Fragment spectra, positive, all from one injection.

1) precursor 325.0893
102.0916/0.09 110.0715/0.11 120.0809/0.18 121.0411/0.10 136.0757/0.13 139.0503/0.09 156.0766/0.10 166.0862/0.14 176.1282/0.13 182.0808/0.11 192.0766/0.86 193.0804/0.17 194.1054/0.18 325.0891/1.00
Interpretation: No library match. Candidate ion formulas, none certain: C11H13N6O6+ 0.08. Low-mass fragments fit 156.0766 C6H10N3O2+, 139.0503 C6H7N2O2+, 136.0757 C8H10NO+, 120.0809 C8H10N+, 110.0715 C5H8N3+, 102.0916 C5H12NO+. Elutes at 0.6 min.

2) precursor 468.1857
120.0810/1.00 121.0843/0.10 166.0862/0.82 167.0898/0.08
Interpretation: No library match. No formula scored well. Low-mass fragments fit 120.0810 C8H10N+. Elutes at 0.6 min.

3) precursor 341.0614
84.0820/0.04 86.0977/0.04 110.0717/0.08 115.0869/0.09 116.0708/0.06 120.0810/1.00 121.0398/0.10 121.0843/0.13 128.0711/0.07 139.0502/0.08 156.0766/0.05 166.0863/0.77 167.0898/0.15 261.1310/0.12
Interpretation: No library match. No formula scored well. Low-mass fragments fit 139.0502 C6H7N2O2+, 128.0711 C6H10NO2+, 120.0810 C8H10N+, 116.0708 C5H10NO2+, 115.0869 C5H11N2O+, 110.0717 C5H8N3+. Elutes at 0.6 min.

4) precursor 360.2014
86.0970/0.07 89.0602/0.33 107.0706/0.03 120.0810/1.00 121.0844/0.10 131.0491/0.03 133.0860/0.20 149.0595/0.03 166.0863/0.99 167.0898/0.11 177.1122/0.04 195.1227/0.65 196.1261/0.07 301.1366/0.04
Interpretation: Tentative composition C17H30NO7+. A better scan would help confirm this. Confidence 0.81. Elutes at 0.6 min.
Peaks: 89.0602: C4H9O2+ | 133.0860: C6H13O3+ | 166.0863: C9H12NO2+ | 195.1227: C8H19O5+

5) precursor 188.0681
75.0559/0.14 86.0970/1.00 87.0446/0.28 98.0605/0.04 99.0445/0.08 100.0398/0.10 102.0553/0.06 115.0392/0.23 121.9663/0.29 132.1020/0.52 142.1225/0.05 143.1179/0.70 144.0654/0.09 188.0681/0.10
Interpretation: Ion formula C9H11NNaO2+; adduct and structure open. Another ion of the same compound would help confirm this. Much of the strong signal is not assigned to this ion. Elutes at 0.6 min.

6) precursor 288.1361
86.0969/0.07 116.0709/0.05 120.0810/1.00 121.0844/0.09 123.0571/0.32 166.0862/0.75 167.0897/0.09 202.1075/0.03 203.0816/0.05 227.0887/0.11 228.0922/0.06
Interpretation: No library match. No formula scored well. Low-mass fragments fit 120.0810 C8H10N+, 116.0709 C5H10NO2+, 86.0969 C5H12N+. Elutes at 0.6 min.

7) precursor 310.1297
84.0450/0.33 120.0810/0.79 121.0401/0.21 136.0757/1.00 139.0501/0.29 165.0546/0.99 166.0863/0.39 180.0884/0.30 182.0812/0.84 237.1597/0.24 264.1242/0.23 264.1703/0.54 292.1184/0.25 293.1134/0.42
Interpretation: Ion C15H20NO6+, likely [M+H]+ of C15H19NO6; structure open. Confidence 0.82. Elutes at 0.6 min.
Chance of each structure for C15H19NO6 [M+H]+: O=C(O)CCCCC(=O)NC(Cc1ccc(O)cc1)C(=O)O (in silico) (6%) | CC(CC(=O)O)CC(=O)NC(Cc1ccc(O)cc1)C(=O)O (in silico) (4%) | not listed (90%)
Peaks: 84.0450: C4H6NO+ | 120.0810: C8H10N+ | 136.0757: C8H10NO+ | 165.0546: C9H9O3+ | 166.0863: C9H12NO2+ | 182.0812: C9H12NO3+ | 264.1242: C14H18NO4+ | 292.1184: C15H18NO5+

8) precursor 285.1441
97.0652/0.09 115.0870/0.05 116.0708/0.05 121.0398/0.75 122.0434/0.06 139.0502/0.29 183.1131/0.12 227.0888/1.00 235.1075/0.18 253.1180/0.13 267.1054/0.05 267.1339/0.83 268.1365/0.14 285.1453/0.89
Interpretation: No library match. No formula scored well. Mass differences fit H2O to 267.1339, CH4O to 253.1180. Low-mass fragments fit 139.0502 C6H7N2O2+, 116.0708 C5H10NO2+, 97.0652 C6H9O+. Elutes at 0.6 min.

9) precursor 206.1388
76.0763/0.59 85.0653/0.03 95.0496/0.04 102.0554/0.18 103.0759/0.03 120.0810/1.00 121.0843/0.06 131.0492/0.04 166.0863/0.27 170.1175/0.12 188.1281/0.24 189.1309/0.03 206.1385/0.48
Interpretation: [M+H]+ of C9H19NO4, probably Dexpanthenol, CC(C)(CO)C(O)C(=O)NCCCO. Confidence 0.74. Elutes at 0.6 min.
Chance of each structure for C9H19NO4 [M+H]+: Dexpanthenol, CC(C)(CO)C(O)C(=O)NCCCO (74%) | not listed (26%)
Peaks: 76.0763: C3H10NO+ | 102.0554: C4H8NO2+ | 120.0810: C8H10N+ | 170.1175: C9H16NO2+ | 188.1281: C9H18NO3+ | 206.1385: precursor

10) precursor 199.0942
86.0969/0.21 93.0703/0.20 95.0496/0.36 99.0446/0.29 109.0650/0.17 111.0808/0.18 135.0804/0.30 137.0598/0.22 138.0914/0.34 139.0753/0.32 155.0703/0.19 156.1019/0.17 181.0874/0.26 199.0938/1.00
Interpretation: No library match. No formula scored well. Elutes at 0.6 min.

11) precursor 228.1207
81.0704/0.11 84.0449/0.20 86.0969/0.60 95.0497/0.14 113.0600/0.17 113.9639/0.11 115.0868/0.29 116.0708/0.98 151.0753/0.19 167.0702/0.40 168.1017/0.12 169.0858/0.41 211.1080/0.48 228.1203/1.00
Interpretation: Tentative composition C9H19NNaO4+. Another ion of the same compound would help confirm this. Confidence 0.71. Elutes at 0.6 min.
Peaks: 81.0704: C6H9+ | 84.0449: C4H6NO+ | 86.0969: C5H12N+ | 95.0497: C6H7O+ | 113.0600: C6H9O2+ | 116.0708: C5H10NO2+ | 151.0753: C9H11O2+ | 168.1017: C9H14NO2+ | 169.0858: C9H13O3+ | 228.1203: precursor

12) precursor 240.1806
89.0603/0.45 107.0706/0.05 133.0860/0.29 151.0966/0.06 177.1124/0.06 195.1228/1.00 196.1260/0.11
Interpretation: [M+NH4]+ of C10H22O5, probably 3,6,9,12-Tetraoxatetradecan-1-ol, CCOCCOCCOCCOCCO. Confidence 0.73. Elutes at 0.6 min.
Chance of each structure for C10H22O5 [M+NH4]+: 3,6,9,12-Tetraoxatetradecan-1-ol, CCOCCOCCOCCOCCO (73%) | not listed (27%)
Peaks: 89.0603: C4H9O2+ | 107.0706: C4H11O3+ | 151.0966: C6H15O4+ | 177.1124: C8H17O4+ | 195.1228: C8H19O5+

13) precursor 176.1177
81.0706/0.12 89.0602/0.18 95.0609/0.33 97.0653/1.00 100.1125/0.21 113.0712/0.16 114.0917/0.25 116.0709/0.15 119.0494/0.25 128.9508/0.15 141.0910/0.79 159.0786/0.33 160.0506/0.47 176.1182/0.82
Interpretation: Tentative composition C10H14N3+. A better scan would help confirm this. Much of the strong signal is not assigned to this ion. Elutes at 0.7 min.

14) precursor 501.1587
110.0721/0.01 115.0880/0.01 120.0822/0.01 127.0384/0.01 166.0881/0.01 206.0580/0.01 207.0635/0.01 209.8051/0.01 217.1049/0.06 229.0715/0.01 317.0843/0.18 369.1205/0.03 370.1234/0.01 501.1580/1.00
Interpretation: Ion C20H30NaO13+, likely [M+Na]+ of C20H30O13; structure open. Confidence 0.82. Elutes at 0.7 min.
Chance of each structure for C20H30O13 [M+Na]+: Kelampayoside A, COc1cc(OC2OC(COC3OCC(O)(CO)C3O)C(O)C(O)C2O)cc(OC)c1OC (12%) | COc1cc(OC2OC(COC3OCC(O)C(O)C3O)C(O)C(O)C2O)cc(OC)c1OC (7%) | COc1cc(CO)cc(OC)c1OC1OC(COC2OCC(O)C(O)C2O)C(O)C(O)C1O (4%) | not listed (77%)
Peaks: 127.0384: C6H7O3+ | 207.0635: C9H12NaO4+ | 217.1049: C8H18NaO5+ | 229.0715: C10H13O6+ | 317.0843: C11H18NaO9+ | 501.1580: precursor

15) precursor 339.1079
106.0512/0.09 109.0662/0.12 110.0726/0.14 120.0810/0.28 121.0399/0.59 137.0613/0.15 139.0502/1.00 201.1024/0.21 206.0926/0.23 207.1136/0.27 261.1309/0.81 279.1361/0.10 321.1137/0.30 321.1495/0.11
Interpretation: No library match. No formula scored well. Low-mass fragments fit 139.0502 C6H7N2O2+, 120.0810 C8H10N+. Elutes at 0.7 min.

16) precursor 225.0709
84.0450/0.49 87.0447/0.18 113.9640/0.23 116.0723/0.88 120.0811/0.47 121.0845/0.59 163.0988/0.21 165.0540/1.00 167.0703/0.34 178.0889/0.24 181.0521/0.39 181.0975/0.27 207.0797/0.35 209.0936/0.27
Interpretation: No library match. No formula scored well. Low-mass fragments fit 120.0811 C8H10N+, 87.0447 C4H7O2+, 84.0450 C4H6NO+. Elutes at 0.7 min.

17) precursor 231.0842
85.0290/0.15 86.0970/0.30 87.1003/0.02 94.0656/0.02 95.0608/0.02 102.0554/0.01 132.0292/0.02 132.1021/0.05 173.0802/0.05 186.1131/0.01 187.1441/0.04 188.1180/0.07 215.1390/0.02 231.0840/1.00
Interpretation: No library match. No formula scored well. Low-mass fragments fit 95.0608 C5H7N2+, 94.0656 C6H8N+. Elutes at 0.7 min.

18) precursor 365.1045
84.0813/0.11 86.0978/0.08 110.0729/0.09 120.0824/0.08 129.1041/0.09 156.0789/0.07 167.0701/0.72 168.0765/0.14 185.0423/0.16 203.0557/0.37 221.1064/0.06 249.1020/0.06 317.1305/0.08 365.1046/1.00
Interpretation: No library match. No formula scored well. Mass differences fit C6H12O6 to 185.0423. Low-mass fragments fit 84.0813 C5H10N+. Elutes at 0.7 min.

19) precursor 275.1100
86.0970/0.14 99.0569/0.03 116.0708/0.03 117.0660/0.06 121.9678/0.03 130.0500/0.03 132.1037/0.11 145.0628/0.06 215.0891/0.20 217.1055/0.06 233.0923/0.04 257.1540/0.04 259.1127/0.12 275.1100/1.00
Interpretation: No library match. No formula scored well. Mass differences fit C2H4O2 to 215.0891. Low-mass fragments fit 130.0500 C5H8NO3+, 117.0660 C4H9N2O2+, 116.0708 C5H10NO2+, 86.0970 C5H12N+. Elutes at 0.7 min.

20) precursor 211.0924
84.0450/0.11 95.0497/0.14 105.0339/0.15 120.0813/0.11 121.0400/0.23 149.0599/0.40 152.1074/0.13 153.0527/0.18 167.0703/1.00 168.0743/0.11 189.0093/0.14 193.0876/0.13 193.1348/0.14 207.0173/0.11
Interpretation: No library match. No formula scored well. Low-mass fragments fit 120.0813 C8H10N+, 95.0497 C6H7O+, 84.0450 C4H6NO+. Elutes at 0.7 min.

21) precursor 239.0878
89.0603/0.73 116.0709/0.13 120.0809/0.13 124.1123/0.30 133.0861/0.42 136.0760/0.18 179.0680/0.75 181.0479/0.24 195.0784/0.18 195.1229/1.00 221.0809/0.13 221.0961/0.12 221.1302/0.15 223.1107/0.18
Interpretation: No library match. No formula scored well. Mass differences fit C2H4O2 to 179.0680. Low-mass fragments fit 133.0861 C6H13O3+, 89.0603 C4H9O2+. Elutes at 0.7 min.

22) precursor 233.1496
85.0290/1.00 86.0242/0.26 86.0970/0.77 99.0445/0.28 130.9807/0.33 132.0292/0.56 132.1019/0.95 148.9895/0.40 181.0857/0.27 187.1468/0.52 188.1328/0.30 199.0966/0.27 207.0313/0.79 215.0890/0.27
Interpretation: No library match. No formula scored well. Low-mass fragments fit 132.1019 C6H14NO2+, 99.0445 C5H7O2+, 86.0970 C5H12N+, 86.0242 C3H4NO2+, 85.0290 C4H5O2+. Elutes at 0.7 min.

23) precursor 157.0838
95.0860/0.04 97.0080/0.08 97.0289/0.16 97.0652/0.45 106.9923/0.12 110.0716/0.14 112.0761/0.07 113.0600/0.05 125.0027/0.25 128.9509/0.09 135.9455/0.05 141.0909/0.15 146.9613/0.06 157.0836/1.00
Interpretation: Tentative composition C6H14NaO3+. This spectrum alone may not be enough to confirm it. Elutes at 0.7 min.

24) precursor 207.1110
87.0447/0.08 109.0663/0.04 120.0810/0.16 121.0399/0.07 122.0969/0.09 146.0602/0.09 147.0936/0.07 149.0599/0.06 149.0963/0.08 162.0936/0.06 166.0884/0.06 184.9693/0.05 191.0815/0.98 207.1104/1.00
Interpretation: Tentative composition C9H16N2NaO2+. Another ion of the same compound would help confirm this. Elutes at 0.7 min.

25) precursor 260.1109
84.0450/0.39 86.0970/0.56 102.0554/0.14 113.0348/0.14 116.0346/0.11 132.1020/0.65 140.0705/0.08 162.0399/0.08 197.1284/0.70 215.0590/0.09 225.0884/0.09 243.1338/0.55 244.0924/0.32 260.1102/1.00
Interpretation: Tentative composition C9H19NNaO6+. Another ion of the same compound would help confirm this. Confidence 0.83. Elutes at 0.7 min.
Peaks: 84.0450: C4H6NO+ | 86.0970: C5H12N+ | 102.0554: C4H8NO2+ | 116.0346: C4H6NO3+ | 132.1020: C6H14NO2+ | 140.0705: C7H10NO2+ | 162.0399: C5H8NO5+ | 260.1102: precursor

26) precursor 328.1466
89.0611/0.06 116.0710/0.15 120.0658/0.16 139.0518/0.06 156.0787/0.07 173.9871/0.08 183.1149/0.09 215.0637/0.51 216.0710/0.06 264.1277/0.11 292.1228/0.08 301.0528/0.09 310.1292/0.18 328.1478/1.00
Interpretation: Ion C12H23N3NaO6+, likely [M+Na]+ of C12H23N3O6; structure open. Confidence 0.75. Elutes at 0.7 min.
Peaks: 116.0710: C5H10NO2+ | 120.0658: C4H10NO3+ | 215.0637: C6H12N2NaO5+ | 328.1478: precursor

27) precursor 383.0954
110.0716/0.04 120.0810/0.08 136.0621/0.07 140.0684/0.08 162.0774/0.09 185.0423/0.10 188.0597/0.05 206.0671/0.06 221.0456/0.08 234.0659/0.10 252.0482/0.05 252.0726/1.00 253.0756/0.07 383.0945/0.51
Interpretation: Tentative composition C15H20NaO10+. Much of the strong signal is not assigned to this ion. Elutes at 0.8 min.

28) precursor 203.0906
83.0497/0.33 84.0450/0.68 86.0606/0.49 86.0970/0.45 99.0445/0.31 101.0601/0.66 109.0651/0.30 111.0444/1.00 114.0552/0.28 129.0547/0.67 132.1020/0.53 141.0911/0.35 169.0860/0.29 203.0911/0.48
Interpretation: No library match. No formula scored well. Low-mass fragments fit 141.0911 C8H13O2+, 129.0547 C6H9O3+, 111.0444 C6H7O2+, 109.0651 C7H9O+, 101.0601 C5H9O2+, 99.0445 C5H7O2+, 86.0606 C4H8NO+, 84.0450 C4H6NO+, 83.0497 C5H7O+. Elutes at 0.8 min.

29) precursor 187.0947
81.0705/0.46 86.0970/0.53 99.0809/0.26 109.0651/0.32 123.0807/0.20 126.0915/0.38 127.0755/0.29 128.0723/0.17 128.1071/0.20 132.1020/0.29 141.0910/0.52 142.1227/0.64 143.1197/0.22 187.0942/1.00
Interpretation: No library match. No formula scored well. Low-mass fragments fit 127.0755 C7H11O2+. Elutes at 0.8 min.

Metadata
Listed for the study as a whole: Homo sapiens, environmental samples
Mass spectrometer: Orbitrap (Q-Exactive)
Preparation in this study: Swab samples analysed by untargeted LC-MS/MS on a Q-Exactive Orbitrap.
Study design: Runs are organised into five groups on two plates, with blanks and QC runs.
Material: swab
Repository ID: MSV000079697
